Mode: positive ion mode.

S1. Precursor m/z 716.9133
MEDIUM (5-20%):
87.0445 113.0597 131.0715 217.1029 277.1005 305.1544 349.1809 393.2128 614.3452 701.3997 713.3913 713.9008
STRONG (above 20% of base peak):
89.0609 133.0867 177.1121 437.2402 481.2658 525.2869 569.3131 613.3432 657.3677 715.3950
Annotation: Low-mass fragments fit 133.0867 C6H13O3+, 89.0609 C4H9O2+, 87.0445 C4H7O2+. RT 301 s.

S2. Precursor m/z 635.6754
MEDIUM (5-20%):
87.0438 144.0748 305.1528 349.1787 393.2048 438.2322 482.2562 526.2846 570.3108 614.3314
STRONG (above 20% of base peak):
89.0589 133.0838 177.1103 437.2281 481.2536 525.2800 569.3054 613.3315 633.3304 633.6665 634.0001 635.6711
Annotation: Low-mass fragments fit 89.0589 C4H9O2+, 87.0438 C4H7O2+. RT 292 s.

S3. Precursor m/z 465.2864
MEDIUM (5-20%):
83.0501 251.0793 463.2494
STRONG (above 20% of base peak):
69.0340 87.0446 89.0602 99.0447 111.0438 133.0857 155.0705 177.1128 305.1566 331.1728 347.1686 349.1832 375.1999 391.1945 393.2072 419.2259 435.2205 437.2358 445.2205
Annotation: Low-mass fragments fit 99.0447 C5H7O2+, 89.0602 C4H9O2+, 87.0446 C4H7O2+, 83.0501 C5H7O+, 69.0340 C4H5O+. RT 265 s.

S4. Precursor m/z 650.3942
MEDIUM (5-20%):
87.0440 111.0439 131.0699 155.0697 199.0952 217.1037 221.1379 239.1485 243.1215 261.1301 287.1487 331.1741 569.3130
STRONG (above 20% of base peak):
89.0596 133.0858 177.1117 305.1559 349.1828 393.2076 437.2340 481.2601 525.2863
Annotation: Low-mass fragments fit 89.0596 C4H9O2+, 87.0440 C4H7O2+. RT 273 s.

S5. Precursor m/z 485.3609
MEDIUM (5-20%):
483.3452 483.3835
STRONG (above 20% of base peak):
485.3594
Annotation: Ion formula probably C29H50NaO4+. This ion alone may not settle the call. RT 527 s.

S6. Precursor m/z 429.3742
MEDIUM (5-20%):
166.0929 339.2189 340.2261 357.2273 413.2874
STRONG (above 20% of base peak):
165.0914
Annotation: Candidate ion formulas, none certain: C29H49O2+ (42% of fragment height). RT 469 s.

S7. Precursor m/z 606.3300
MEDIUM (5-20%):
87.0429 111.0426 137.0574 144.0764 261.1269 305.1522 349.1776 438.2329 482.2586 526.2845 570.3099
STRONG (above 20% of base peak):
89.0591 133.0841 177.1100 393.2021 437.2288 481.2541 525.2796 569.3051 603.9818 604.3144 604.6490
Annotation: Low-mass fragments fit 144.0764 C5H10N3O2+, 89.0591 C4H9O2+. RT 291 s.

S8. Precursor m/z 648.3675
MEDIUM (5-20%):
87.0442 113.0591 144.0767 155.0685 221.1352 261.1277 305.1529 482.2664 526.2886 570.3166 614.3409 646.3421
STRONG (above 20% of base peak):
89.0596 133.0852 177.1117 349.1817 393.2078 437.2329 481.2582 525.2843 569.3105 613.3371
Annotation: Low-mass fragments fit 89.0596 C4H9O2+, 87.0442 C4H7O2+. RT 295 s.

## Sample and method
Organism or sample type: Mus musculus
Acquired on: maXis
Preparation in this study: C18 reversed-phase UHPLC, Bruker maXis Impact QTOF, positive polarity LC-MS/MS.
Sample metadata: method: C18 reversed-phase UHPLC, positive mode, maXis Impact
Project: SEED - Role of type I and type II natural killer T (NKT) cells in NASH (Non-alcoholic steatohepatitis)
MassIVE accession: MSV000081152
